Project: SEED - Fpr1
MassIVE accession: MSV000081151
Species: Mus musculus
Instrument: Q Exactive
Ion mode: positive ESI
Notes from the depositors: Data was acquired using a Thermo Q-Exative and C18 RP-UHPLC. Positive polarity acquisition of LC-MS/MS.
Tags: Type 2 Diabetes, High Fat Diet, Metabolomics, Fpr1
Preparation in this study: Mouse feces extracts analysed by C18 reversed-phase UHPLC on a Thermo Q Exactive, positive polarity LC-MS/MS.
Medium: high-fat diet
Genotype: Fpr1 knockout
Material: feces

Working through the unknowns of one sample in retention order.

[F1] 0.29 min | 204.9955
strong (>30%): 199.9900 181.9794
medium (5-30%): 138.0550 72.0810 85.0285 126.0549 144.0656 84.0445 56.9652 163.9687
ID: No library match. Formula: undetermined.

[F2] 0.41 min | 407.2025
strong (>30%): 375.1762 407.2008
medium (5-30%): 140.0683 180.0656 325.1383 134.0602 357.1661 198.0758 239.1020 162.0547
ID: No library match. Candidate ion formulas, none certain: C17H31N2O9+ (77% of fragment height). Neutral losses: CH4O to 375.1762.

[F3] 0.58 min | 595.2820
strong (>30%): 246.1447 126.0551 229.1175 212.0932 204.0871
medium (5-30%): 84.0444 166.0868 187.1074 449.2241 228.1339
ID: C24H43N4O13+; most likely C24H42N4O13 as [M+H]+. No structure assigned.
Fragment ions: 449.2241 C18H33N4O9+; 246.1447 C10H20N3O4+; 229.1175 C10H17N2O4+; 228.1339 C10H18N3O3+; 204.0871 C8H14NO5+; 187.1074 C8H15N2O3+; 166.0868 C9H12NO2+; 126.0551 C6H8NO2+; 84.0444 C4H6NO+
